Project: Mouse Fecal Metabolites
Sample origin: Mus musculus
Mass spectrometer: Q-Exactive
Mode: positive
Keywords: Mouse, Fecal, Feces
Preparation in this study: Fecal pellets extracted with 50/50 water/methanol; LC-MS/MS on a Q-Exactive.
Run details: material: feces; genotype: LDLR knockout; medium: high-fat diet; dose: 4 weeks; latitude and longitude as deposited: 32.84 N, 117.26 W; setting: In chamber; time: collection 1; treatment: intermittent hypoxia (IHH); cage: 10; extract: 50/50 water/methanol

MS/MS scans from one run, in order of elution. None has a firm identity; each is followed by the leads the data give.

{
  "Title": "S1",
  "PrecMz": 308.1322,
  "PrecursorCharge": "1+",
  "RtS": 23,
  "msms": {"84.0809": [1.00, "C5H10N+"],"237.0869": 0.61,"130.0865": [0.55, "C6H12NO2+ (C6H10O6 lost)"],"128.0708": [0.40, "C6H10NO2+ (C6H12O6 lost)"],"290.1221": [0.38, "C12H20NO7+ (H2O lost)"],"308.1313": [0.35, "precursor"],"70.0654": [0.34, "C4H8N+"],"81.0336": [0.27, "C5H5O+"],"225.1234": 0.24,"116.0707": [0.23, "C5H10NO2+ (C7H12O6 lost)"],"272.1121": [0.21, "C12H18NO6+ (2 H2O lost)"],"188.0743": 0.20,"273.1083": 0.19,"86.0965": [0.18, "C5H12N+"],"292.1015": [0.18, "C11H18NO8+ (CH4 lost)"],"147.1129": 0.16,"130.0501": [0.16, "C5H8NO3+ (C7H14O5 lost)"],"84.0445": [0.16, "C4H6NO+"]}
}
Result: Best ion formula, uncertain: C12H22NO8+. Estimated probability 0.69.

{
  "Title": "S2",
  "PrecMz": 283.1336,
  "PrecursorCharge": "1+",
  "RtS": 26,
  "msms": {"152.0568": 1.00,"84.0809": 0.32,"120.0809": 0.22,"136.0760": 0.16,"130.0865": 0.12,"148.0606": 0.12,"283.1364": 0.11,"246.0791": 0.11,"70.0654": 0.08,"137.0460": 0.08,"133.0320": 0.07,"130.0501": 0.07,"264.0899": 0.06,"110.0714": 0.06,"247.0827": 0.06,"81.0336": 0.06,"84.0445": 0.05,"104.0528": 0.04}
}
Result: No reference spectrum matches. No formula scored well. Small ions: 120.0809 C8H10N+, 84.0809 C5H10N+, 70.0654 C4H8N+. Possible markers: 120.0809 (phenylalanine immonium), 84.0809 (lysine or pipecolate immonium).

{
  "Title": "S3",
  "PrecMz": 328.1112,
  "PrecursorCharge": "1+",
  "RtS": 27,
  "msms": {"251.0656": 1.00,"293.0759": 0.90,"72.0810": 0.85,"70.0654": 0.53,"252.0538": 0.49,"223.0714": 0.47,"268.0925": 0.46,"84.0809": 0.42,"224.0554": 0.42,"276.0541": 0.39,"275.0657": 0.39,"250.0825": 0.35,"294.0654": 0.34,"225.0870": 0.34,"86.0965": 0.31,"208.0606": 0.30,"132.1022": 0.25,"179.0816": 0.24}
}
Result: Reads as metal adduct ion. Estimated probability 0.56.

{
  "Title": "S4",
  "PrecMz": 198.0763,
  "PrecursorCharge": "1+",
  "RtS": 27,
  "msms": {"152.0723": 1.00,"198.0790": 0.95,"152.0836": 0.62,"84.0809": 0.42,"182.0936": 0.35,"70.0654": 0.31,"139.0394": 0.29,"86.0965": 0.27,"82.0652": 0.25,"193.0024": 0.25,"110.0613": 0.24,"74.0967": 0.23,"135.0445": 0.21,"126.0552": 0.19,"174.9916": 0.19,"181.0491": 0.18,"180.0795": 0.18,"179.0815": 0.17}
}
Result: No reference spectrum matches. No formula scored well. Losses from the precursor: NH3 to 181.0491, CH2O2 to 152.0723. Small ions: 110.0613 C6H8NO+, 84.0809 C5H10N+, 82.0652 C5H8N+, 70.0654 C4H8N+. Possible markers: 84.0809 (lysine or pipecolate immonium), 70.0654 (proline immonium).

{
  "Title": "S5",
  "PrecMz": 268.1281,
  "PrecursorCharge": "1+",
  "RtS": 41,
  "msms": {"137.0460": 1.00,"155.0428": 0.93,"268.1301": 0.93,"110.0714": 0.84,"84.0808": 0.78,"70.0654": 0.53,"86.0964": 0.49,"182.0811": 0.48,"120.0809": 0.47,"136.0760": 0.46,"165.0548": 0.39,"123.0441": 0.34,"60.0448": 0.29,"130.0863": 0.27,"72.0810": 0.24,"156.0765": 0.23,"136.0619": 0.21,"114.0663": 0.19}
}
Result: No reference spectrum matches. No formula scored well. Small ions: 120.0809 C8H10N+, 86.0964 C5H12N+, 84.0808 C5H10N+, 72.0810 C4H10N+, 70.0654 C4H8N+, 60.0448 C2H6NO+. Possible markers: 120.0809 (phenylalanine immonium), 86.0964 (leucine or isoleucine immonium), 84.0808 (lysine or pipecolate immonium).

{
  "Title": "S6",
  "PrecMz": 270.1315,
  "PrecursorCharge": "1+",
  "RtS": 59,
  "msms": {"270.1328": [1.00, "precursor"],"86.0964": [0.35, "C5H12N+ (C8H8O5 lost)"],"70.0654": [0.32, "C4H8N+"],"116.0706": [0.31, "C5H10NO2+ (C8H10O3 lost)"],"84.0808": [0.29, "C5H10N+ (C8H10O5 lost)"],"140.0708": [0.28, "C7H10NO2+ (C6H10O3 lost)"],"211.1442": 0.28,"72.0810": [0.25, "C4H10N+ (C9H10O5 lost)"],"224.1316": 0.25,"129.1023": 0.18,"165.0568": 0.17,"85.0649": [0.13, "C5H9O+ (C8H11NO4 lost)"],"235.0599": 0.12,"183.0653": [0.11, "C9H11O4+ (C4H9NO lost)"],"110.0713": 0.10,"225.0797": 0.09,"127.0391": [0.09, "C6H7O3+ (C7H13NO2 lost)"],"253.1183": 0.08}
}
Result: Best ion formula, uncertain: C13H20NO5+. This scan alone may not settle the call. Estimated probability 0.70.

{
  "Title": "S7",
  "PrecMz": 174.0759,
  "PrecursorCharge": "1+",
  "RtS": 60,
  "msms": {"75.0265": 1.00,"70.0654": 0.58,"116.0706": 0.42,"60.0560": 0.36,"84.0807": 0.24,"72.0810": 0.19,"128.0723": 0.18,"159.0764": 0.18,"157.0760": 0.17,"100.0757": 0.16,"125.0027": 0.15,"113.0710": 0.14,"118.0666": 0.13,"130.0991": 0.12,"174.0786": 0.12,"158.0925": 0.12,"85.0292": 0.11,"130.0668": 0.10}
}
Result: Best ion formula, uncertain: C7H12NO4+.

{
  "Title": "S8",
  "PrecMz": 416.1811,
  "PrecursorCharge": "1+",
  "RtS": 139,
  "msms": {"223.1077": [1.00, "C11H15N2O3+ (C10H11NO3 lost)"],"136.0759": [0.37, "C8H10NO+"],"86.0965": [0.23, "C5H12N+"],"120.0809": [0.16, "C8H10N+"],"224.1110": 0.14,"178.0863": [0.14, "C10H12NO2+"],"87.0553": [0.13, "C3H7N2O+"],"251.1021": [0.12, "C12H15N2O4+ (C9H11NO2 lost)"],"166.0863": [0.09, "C9H12NO2+"],"255.0649": [0.09, "C15H11O4+ (C6H15N3O2 lost)"],"72.0810": [0.09, "C4H10N+"],"70.0654": [0.07, "C4H8N+"],"60.0448": [0.05, "C2H6NO+"],"160.0756": [0.05, "C10H10NO+"],"84.0809": [0.05, "C5H10N+"],"137.0793": 0.04,"116.0706": 0.03,"84.0445": 0.03}
}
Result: Likely Ser-Tyr-Phe, NC(CO)C(=O)NC(Cc1ccc(O)cc1)C(=O)NC(Cc1ccccc1)C(=O)O or a close isomer (C21H25N3O6, [M+H]+). Estimated probability 0.71.
Structure candidates for C21H25N3O6 [M+H]+, most likely first: Ser-Tyr-Phe, NC(CO)C(=O)NC(Cc1ccc(O)cc1)C(=O)NC(Cc1ccccc1)C(=O)O (0.71) | Ser-Phe-Tyr, NC(CO)C(=O)NC(Cc1ccccc1)C(=O)NC(Cc1ccc(O)cc1)C(=O)O (0.03) | other (0.26)

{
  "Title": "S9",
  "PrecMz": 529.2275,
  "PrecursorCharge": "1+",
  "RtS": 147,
  "msms": {"120.0809": [1.00, "C8H10N+"],"86.0964": [0.37, "C5H12N+"],"249.1229": [0.29, "C13H17N2O3+"],"166.0862": [0.27, "C9H12NO2+"],"253.1179": [0.24, "C12H17N2O4+"],"277.1177": [0.20, "C14H17N2O4+"],"70.0654": [0.18, "C4H8N+"],"72.0810": [0.18, "C4H10N+"],"102.0549": [0.11, "C4H8NO2+"],"121.0843": 0.09,"186.0912": [0.08, "C12H12NO+"],"60.0448": [0.07, "C2H6NO+"],"207.1131": [0.07, "C11H15N2O2+"],"84.0809": [0.06, "C5H10N+"],"235.1113": [0.05, "C17H15O+"],"84.0444": [0.05, "C4H6NO+"],"136.0777": 0.04,"250.1270": 0.04}
}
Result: Ion C26H33N4O8+, likely [M+H]+ of C26H32N4O8; structure open. Estimated probability 0.86.
Structure candidates for C26H32N4O8 [M+H]+, most likely first: NC(Cc1ccccc1)C(=O)NC(CCC(=O)O)C(=O)NC(CO)C(=O)NC(Cc1ccccc1)C(=O)O (in silico) (0.10) | NC(Cc1ccccc1)C(=O)NC(CCC(=O)O)C(=O)NC(Cc1ccccc1)C(=O)NC(CO)C(=O)O (in silico) (0.03) | other (0.87)

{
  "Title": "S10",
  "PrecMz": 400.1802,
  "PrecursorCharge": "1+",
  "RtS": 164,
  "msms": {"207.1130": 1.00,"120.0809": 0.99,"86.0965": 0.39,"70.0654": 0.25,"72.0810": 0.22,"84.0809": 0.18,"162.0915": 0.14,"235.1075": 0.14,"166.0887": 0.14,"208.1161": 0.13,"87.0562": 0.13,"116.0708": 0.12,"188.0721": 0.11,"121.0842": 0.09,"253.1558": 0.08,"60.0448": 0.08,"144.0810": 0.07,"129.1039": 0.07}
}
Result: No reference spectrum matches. Candidate ion formulas, none certain: C20H26N5O2S+ 0.14. Small ions: 144.0810 C10H10N+, 120.0809 C8H10N+, 116.0708 C5H10NO2+, 87.0562 C3H7N2O+, 86.0965 C5H12N+, 84.0809 C5H10N+, 72.0810 C4H10N+, 70.0654 C4H8N+, 60.0448 C2H6NO+. Possible markers: 120.0809 (phenylalanine immonium), 86.0965 (leucine or isoleucine immonium), 84.0809 (lysine or pipecolate immonium).

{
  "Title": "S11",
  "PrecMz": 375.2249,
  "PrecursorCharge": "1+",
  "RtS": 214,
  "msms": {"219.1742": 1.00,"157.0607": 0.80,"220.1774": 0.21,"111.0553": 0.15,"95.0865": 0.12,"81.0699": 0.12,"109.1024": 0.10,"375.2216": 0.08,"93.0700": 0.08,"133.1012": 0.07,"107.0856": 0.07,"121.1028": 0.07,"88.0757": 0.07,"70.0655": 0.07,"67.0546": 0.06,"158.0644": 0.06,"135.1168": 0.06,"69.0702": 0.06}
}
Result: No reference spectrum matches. No formula scored well. Small ions: 135.1168 C10H15+, 133.1012 C10H13+, 111.0553 C5H7N2O+, 109.1024 C8H13+, 107.0856 C8H11+, 95.0865 C7H11+, 93.0700 C7H9+, 88.0757 C4H10NO+, 81.0699 C6H9+, 70.0655 C4H8N+, 69.0702 C5H9+, 67.0546 C5H7+.

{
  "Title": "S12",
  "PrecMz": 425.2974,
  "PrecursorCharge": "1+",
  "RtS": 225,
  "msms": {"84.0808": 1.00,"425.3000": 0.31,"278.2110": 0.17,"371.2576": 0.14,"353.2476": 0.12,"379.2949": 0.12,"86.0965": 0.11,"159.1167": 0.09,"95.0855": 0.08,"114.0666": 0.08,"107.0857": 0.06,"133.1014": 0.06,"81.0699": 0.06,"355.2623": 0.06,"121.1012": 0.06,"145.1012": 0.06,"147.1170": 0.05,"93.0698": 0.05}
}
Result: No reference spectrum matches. Candidate ion formulas, none certain: C23H41N2O5+ 0.24. Losses from the precursor: CH2O2 to 379.2949. Small ions: 147.1170 C11H15+, 145.1012 C11H13+, 133.1014 C10H13+, 121.1012 C9H13+, 107.0857 C8H11+, 95.0855 C7H11+, 93.0698 C7H9+, 86.0965 C5H12N+, 84.0808 C5H10N+, 81.0699 C6H9+. Possible markers: 84.0808 (lysine or pipecolate immonium).

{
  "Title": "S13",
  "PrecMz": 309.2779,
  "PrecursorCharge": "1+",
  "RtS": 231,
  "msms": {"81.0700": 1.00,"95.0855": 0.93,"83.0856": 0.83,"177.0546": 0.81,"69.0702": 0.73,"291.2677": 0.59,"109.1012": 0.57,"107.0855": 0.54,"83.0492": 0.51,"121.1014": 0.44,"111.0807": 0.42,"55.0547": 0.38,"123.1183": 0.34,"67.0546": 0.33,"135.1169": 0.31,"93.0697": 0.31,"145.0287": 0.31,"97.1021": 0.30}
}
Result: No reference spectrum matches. No formula scored well. Losses from the precursor: H2O to 291.2677. Small ions: 135.1169 C10H15+, 123.1183 C9H15+, 121.1014 C9H13+, 109.1012 C8H13+, 107.0855 C8H11+, 97.1021 C7H13+, 95.0855 C7H11+, 83.0856 C6H11+, 81.0700 C6H9+, 69.0702 C5H9+, 67.0546 C5H7+, 55.0547 C4H7+.

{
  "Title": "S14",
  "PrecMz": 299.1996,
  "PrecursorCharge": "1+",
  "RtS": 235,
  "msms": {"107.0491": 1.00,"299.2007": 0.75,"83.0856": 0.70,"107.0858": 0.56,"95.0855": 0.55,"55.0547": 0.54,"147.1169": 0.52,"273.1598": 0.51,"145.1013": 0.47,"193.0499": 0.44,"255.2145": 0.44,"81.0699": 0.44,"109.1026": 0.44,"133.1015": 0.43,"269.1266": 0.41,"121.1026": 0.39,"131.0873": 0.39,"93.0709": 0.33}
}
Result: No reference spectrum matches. No formula scored well. Small ions: 147.1169 C11H15+, 145.1013 C11H13+, 133.1015 C10H13+, 121.1026 C9H13+, 109.1026 C8H13+, 107.0858 C8H11+, 95.0855 C7H11+, 93.0709 C7H9+, 83.0856 C6H11+, 81.0699 C6H9+, 55.0547 C4H7+.

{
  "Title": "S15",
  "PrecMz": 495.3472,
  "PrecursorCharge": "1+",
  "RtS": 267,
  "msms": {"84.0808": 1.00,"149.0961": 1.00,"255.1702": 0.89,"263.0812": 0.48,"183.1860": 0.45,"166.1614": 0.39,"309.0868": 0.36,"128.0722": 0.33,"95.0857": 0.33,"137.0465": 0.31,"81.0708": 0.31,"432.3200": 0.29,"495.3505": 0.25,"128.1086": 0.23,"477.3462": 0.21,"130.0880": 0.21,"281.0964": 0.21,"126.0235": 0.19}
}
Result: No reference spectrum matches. No formula scored well. Small ions: 95.0857 C7H11+, 84.0808 C5H10N+, 81.0708 C6H9+. Possible markers: 84.0808 (lysine or pipecolate immonium).

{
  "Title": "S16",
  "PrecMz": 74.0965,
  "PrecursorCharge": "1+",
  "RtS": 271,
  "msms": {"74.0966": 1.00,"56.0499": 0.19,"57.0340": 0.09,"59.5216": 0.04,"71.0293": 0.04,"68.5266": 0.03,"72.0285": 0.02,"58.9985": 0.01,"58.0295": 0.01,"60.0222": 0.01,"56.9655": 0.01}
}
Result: Best ion formula, uncertain: C4H12N+. This scan alone may not settle the call.

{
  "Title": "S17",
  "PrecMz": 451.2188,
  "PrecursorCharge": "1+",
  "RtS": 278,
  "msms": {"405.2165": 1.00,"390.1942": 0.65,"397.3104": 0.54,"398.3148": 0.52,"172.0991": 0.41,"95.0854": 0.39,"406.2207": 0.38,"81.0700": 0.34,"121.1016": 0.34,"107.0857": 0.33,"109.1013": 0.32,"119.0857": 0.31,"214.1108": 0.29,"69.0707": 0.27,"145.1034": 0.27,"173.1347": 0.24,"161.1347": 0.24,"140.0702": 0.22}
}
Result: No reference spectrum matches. No formula scored well. Losses from the precursor: CH2O2 to 405.2165. Small ions: 121.1016 C9H13+, 119.0857 C9H11+, 109.1013 C8H13+, 107.0857 C8H11+, 81.0700 C6H9+, 69.0707 C5H9+.

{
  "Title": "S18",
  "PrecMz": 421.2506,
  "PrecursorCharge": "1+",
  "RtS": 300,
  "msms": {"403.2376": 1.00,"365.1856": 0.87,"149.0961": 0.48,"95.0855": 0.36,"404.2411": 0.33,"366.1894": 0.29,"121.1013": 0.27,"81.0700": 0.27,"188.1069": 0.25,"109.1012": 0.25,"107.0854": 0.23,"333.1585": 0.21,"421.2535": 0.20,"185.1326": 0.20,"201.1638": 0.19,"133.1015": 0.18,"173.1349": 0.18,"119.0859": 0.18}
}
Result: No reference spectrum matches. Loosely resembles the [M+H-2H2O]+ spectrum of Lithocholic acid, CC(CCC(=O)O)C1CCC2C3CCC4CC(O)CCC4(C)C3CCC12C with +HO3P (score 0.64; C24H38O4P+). Candidate ion formulas, none certain: C26H33N2O3+ 0.17. Small ions: 133.1015 C10H13+, 121.1013 C9H13+, 119.0859 C9H11+, 109.1012 C8H13+, 95.0855 C7H11+, 81.0700 C6H9+.

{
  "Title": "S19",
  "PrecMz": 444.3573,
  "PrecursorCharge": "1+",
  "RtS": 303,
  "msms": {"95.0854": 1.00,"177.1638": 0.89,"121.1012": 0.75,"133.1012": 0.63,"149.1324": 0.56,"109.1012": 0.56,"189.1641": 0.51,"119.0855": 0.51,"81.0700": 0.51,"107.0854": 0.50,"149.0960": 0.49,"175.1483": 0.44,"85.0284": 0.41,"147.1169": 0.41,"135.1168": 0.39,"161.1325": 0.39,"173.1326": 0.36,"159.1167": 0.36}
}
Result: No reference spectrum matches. Candidate ion formulas, none certain: C27H46N3O2+ 0.82. If right, neutral C27H45N3O2, [M+H]+. If C27H46N3O2+: main product ions: 189.1641 C14H21+, 177.1638 C13H21+, 175.1483 C13H19+, 173.1326 C13H17+, 161.1325 C12H17+, 159.1167 C12H15+, 149.1324 C11H17+, 149.0960 C10H13O+, 147.1169 C11H15+, 135.1168 C10H15+, 133.1012 C10H13+, 121.1012 C9H13+, 119.0855 C9H11+, 109.1012 C8H13+, 107.0854 C8H11+, 95.0854 C7H11+, 85.0284 C4H5O2+, 81.0700 C6H9+.

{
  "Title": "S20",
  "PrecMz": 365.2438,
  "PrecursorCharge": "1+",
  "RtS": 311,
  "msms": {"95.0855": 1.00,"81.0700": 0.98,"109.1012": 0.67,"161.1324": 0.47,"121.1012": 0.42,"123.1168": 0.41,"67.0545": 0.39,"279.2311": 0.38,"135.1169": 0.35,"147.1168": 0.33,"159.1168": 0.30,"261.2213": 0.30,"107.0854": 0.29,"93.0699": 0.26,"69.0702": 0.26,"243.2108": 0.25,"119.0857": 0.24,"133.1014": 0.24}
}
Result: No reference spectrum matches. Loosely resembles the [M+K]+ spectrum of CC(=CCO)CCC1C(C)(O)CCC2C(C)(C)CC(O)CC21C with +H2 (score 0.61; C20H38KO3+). Candidate ion formulas, none certain: C20H33N2O4+ 0.46; C25H33O2+ 0.12. Small ions: 159.1168 C12H15+, 147.1168 C11H15+, 135.1169 C10H15+, 133.1014 C10H13+, 123.1168 C9H15+, 121.1012 C9H13+, 119.0857 C9H11+, 109.1012 C8H13+, 95.0855 C7H11+, 93.0699 C7H9+, 81.0700 C6H9+, 69.0702 C5H9+, 67.0545 C5H7+.

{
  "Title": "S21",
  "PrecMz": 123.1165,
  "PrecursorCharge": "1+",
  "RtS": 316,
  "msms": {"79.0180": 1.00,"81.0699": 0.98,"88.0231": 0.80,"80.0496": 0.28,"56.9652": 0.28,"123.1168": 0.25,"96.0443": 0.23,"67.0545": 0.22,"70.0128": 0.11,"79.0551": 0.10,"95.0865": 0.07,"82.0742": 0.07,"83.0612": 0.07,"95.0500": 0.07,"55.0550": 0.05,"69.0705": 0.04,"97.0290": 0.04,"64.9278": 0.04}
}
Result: Ion formula C9H15+; adduct and structure open. Much of the strong signal is not assigned to this ion.

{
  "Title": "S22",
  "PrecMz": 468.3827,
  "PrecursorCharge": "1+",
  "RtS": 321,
  "msms": {"155.0104": 1.00,"205.1587": [0.95, "C14H21O+"],"189.1640": [0.59, "C14H21+"],"98.9841": 0.58,"95.0854": [0.58, "C7H11+"],"109.1012": [0.48, "C8H13+"],"177.1640": [0.40, "C13H21+"],"193.1588": [0.39, "C13H21O+"],"119.0856": [0.39, "C9H11+"],"175.1481": [0.38, "C13H19+"],"121.1013": [0.37, "C9H13+"],"161.1346": 0.37,"81.0699": [0.36, "C6H9+"],"201.1639": [0.35, "C15H21+"],"97.0648": [0.35, "C6H9O+"],"133.1012": [0.33, "C10H13+"],"107.0867": [0.33, "C8H11+"],"147.1169": [0.33, "C11H15+"]}
}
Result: Ion formula C31H50NO2+; adduct and structure open. Another ion of the same compound would help confirm this. Estimated probability 0.97.
